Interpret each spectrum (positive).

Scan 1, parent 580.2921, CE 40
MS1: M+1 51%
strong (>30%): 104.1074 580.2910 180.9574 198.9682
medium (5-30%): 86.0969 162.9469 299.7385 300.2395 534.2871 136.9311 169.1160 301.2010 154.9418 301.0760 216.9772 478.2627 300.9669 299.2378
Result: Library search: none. Tentative formulas, best first: C28H47NNaO8S+, score 0.20. Losses from the precursor: CH2O2 to 534.2871. Fragments with one fitting formula: 104.1074 C5H14NO+, 86.0969 C5H12N+. Commonly read as 104.1074 (choline), 86.0969 (leucine or isoleucine immonium), though other structures fit. tR 566 s.

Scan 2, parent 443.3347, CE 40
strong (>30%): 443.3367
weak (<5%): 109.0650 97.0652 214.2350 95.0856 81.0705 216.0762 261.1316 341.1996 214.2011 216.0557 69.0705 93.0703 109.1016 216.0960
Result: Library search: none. Formula: undetermined. Fragments with one fitting formula: 109.1016 C8H13+, 109.0650 C7H9O+, 97.0652 C6H9O+, 95.0856 C7H11+, 93.0703 C7H9+, 81.0705 C6H9+, 69.0705 C5H9+. tR 566 s.

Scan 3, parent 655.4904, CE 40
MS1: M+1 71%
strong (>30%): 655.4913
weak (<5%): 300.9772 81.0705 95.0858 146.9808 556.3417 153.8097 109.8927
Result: Best ion formula, uncertain: C39H68NaO6+. This scan alone may not settle the call. tR 565 s.

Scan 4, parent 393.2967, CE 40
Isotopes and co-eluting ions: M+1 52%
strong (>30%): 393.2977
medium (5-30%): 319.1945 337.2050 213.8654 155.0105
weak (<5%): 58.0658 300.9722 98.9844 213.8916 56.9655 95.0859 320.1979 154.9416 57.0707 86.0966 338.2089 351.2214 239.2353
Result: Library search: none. Formula: undetermined. Fragments with one fitting formula: 95.0859 C7H11+, 86.0966 C5H12N+, 58.0658 C3H8N+. tR 564 s.

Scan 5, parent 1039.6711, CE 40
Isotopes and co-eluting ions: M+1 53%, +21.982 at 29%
strong (>30%): 520.3397 184.0735 [C5H15NO4P+] 104.1074 [C5H14NO+]
medium (5-30%): 86.0970 [C5H12N+] 125.0000 [C2H6O4P+] 300.9758 [C10H6O9P+] 502.3257 714.3054 [C30H54NO14P2+]
Result: Best ion formula, uncertain: C52H101N2O14P2+. tR 560 s.

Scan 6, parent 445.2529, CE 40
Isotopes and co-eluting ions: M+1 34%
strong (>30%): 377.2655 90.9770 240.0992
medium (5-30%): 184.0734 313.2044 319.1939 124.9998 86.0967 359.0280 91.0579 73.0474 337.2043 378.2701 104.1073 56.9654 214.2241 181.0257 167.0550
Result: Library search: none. Formula: undetermined. Fragments with one fitting formula: 104.1073 C5H14NO+, 86.0967 C5H12N+. tR 561 s.

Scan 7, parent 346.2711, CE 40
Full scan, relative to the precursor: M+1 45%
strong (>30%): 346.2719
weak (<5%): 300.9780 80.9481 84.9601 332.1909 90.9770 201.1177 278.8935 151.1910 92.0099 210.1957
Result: Best ion formula, uncertain: C20H37NNaO2+. This ion alone may not settle the call. tR 562 s.

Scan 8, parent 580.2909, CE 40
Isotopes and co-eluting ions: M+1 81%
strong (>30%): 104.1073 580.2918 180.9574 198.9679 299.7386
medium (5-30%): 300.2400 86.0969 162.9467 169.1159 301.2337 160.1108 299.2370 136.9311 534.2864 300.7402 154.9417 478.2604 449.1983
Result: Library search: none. Formula: undetermined. Losses from the precursor: CH2O2 to 534.2864. Fragments with one fitting formula: 104.1073 C5H14NO+, 86.0969 C5H12N+. Commonly read as 104.1073 (choline), 86.0969 (leucine or isoleucine immonium), though other structures fit. tR 562 s.

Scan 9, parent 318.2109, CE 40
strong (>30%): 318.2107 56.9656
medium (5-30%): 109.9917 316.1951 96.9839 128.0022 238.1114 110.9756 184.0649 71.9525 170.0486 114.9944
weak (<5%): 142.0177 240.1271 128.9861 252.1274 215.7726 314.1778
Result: Reads as calcium adduct ion (CaC18H32NO+). The spectrum may be mixed. tR 567 s.

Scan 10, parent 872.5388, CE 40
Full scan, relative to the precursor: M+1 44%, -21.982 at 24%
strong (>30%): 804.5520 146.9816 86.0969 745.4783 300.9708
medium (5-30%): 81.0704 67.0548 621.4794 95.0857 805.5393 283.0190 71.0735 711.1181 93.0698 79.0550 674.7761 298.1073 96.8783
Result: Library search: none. Formula: undetermined. Fragments with one fitting formula: 95.0857 C7H11+, 93.0698 C7H9+, 86.0969 C5H12N+, 81.0704 C6H9+, 79.0550 C6H7+, 67.0548 C5H7+. Commonly read as 86.0969 (leucine or isoleucine immonium), though other structures fit. tR 562 s.

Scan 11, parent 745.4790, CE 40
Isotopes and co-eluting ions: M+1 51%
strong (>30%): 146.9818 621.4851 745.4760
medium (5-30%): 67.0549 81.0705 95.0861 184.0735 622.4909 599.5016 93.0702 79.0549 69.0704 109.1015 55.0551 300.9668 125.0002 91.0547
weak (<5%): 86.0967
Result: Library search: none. Formula: undetermined. Fragments with one fitting formula: 109.1015 C8H13+, 95.0861 C7H11+, 93.0702 C7H9+, 91.0547 C7H7+, 81.0705 C6H9+, 79.0549 C6H7+, 69.0704 C5H9+, 67.0549 C5H7+. tR 568 s.

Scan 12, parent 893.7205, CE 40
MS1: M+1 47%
strong (>30%): 893.7199 [precursor]
medium (5-30%): 81.0704 [C6H9+] 67.0550 [C5H7+] 95.0861 [C7H11+] 613.4818 [C37H66NaO5+] 213.8110
weak (<5%): 69.0706 [C5H9+] 213.8363 93.0705 [C7H9+] 79.0550 [C6H7+] 109.1014 [C8H13+] 621.4843 83.0862 [C6H11+] 135.1170 [C10H15+] 121.1011 [C9H13+] 107.0857 [C8H11+] 286.9905 295.2233
Result: Best ion formula, uncertain: C55H98NaO7+. tR 560 s.

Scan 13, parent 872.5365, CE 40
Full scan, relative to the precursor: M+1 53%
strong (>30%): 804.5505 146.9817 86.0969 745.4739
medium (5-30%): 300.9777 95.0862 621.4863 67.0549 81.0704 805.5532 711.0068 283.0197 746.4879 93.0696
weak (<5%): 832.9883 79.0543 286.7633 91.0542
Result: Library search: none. Formula: undetermined. Fragments with one fitting formula: 95.0862 C7H11+, 93.0696 C7H9+, 86.0969 C5H12N+, 81.0704 C6H9+, 67.0549 C5H7+. Commonly read as 86.0969 (leucine or isoleucine immonium), though other structures fit. tR 563 s.

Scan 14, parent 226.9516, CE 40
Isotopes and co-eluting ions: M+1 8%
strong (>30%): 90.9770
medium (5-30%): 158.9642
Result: Reads as inorganic or metal-containing ion. tR 565 s.

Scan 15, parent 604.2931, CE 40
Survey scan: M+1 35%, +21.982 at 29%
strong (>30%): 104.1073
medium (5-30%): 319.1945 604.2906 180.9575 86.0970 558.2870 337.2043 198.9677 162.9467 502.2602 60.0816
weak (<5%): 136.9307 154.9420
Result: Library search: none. Formula: undetermined. Fragments with one fitting formula: 104.1073 C5H14NO+, 86.0970 C5H12N+, 60.0816 C3H10N+. Commonly read as 104.1073 (choline), though other structures fit. tR 562 s.

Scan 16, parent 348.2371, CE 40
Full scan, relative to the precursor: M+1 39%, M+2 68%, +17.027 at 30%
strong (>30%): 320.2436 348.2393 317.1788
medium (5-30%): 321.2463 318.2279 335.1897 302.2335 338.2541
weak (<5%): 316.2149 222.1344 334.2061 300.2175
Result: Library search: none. Formula: undetermined. Losses from the precursor: CO to 320.2436, CH2O to 318.2279. tR 568 s.

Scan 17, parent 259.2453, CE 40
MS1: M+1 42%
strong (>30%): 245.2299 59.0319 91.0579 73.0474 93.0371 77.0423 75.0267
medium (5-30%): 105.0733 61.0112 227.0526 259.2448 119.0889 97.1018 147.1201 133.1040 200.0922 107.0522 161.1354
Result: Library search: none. Formula: undetermined. tR 567 s.

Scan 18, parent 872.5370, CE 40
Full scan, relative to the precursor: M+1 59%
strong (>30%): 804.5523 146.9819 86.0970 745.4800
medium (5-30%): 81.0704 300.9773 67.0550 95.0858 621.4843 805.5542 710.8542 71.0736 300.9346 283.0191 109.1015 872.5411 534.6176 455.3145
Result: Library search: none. Formula: undetermined. Fragments with one fitting formula: 109.1015 C8H13+, 95.0858 C7H11+, 86.0970 C5H12N+, 81.0704 C6H9+, 67.0550 C5H7+. Commonly read as 86.0970 (leucine or isoleucine immonium), though other structures fit. tR 561 s.

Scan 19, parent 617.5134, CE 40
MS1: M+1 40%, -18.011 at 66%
strong (>30%): 617.5123 [precursor] 286.9905
medium (5-30%): 81.0705 [C6H9+] 95.0861 [C7H11+] 67.0550 [C5H7+] 93.0704 [C7H9+] 69.0706 [C5H9+] 79.0546 [C6H7+] 109.1017 [C8H13+] 300.9702 55.0551 [C4H7+] 107.0859 [C8H11+] 121.1019 [C9H13+] 83.0859 [C6H11+] 91.0544 [C7H7+] 105.0700 [C8H9+] 119.0856 [C9H11+] 599.5031 [C39H67O4+ (H2O lost)]
Result: Best ion formula, uncertain: C39H69O5+. tR 566 s.

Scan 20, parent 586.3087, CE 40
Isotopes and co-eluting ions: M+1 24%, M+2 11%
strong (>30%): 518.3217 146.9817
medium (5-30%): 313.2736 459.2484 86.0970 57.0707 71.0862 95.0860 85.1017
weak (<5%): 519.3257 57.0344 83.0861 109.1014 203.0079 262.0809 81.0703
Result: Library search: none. Formula: undetermined. Fragments with one fitting formula: 95.0860 C7H11+, 86.0970 C5H12N+, 85.1017 C6H13+, 71.0862 C5H11+, 57.0707 C4H9+. Commonly read as 86.0970 (leucine or isoleucine immonium), though other structures fit. tR 562 s.

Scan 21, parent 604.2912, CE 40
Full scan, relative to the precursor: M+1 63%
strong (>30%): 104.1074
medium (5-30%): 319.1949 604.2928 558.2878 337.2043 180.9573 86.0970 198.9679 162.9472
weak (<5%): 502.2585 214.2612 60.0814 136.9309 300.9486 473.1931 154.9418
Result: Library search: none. Tentative formulas, best first: C30H47NNaO8S+, score 0.09. Losses from the precursor: CH2O2 to 558.2878. Fragments with one fitting formula: 104.1074 C5H14NO+, 86.0970 C5H12N+. Commonly read as 104.1074 (choline), though other structures fit. tR 563 s.

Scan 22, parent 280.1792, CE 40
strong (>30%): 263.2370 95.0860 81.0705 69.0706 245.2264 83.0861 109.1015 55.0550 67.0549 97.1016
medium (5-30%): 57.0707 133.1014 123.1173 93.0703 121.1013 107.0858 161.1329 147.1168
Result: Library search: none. Formula: undetermined. Fragments with one fitting formula: 161.1329 C12H17+, 147.1168 C11H15+, 133.1014 C10H13+, 123.1173 C9H15+, 121.1013 C9H13+, 109.1015 C8H13+, 107.0858 C8H11+, 97.1016 C7H13+, 95.0860 C7H11+, 93.0703 C7H9+, 83.0861 C6H11+, 81.0705 C6H9+, 69.0706 C5H9+, 67.0549 C5H7+, 57.0707 C4H9+, 55.0550 C4H7+. The spectrum may be mixed. tR 567 s.

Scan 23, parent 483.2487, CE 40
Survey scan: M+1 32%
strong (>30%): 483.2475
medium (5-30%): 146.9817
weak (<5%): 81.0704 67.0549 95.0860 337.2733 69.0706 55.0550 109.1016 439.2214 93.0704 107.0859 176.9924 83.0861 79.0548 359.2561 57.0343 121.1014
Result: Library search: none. Tentative formulas, best first: C23H41NaO7P+, score 0.57. If right, neutral C23H41O7P, [M+Na]+. Assuming C23H41NaO7P+: fragment formulas: 439.2214 C21H37NaO6P+, 359.2561 C21H36NaO3+, 176.9924 C3H7NaO5P+, 146.9817 C2H5NaO4P+, 121.1014 C9H13+, 109.1016 C8H13+, 107.0859 C8H11+, 95.0860 C7H11+, 93.0704 C7H9+, 83.0861 C6H11+, 81.0704 C6H9+, 79.0548 C6H7+, 69.0706 C5H9+, 67.0549 C5H7+, 57.0343 C3H5O+, 55.0550 C4H7+. tR 563 s.

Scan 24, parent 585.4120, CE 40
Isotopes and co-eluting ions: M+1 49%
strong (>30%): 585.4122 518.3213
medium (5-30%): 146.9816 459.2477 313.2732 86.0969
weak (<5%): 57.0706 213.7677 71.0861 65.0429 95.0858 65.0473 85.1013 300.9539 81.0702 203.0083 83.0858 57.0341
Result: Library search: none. Formula: undetermined. Fragments with one fitting formula: 95.0858 C7H11+, 86.0969 C5H12N+, 71.0861 C5H11+, 57.0706 C4H9+. Commonly read as 86.0969 (leucine or isoleucine immonium), though other structures fit. tR 564 s.

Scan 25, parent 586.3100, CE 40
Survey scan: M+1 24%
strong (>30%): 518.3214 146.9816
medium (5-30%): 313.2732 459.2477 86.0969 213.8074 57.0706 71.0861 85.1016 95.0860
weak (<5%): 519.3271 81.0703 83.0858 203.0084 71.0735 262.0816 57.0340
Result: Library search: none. Formula: undetermined. Fragments with one fitting formula: 95.0860 C7H11+, 86.0969 C5H12N+, 85.1016 C6H13+, 71.0861 C5H11+, 57.0706 C4H9+. Commonly read as 86.0969 (leucine or isoleucine immonium), though other structures fit. tR 566 s.

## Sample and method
Source: Triticum aestivum
Acquired on: Thermo Q Exactive HF-X Orbitrap
Sample metadata: method: positive polarity, C18; strain: Zhoumai 22; extract: 80% methanol; material: grain; cultivar: ZM22; chromatography: Reversed phase; Thermo Hypersil GOLD C18 (100 x 2.1mm, 1.9um)
Project: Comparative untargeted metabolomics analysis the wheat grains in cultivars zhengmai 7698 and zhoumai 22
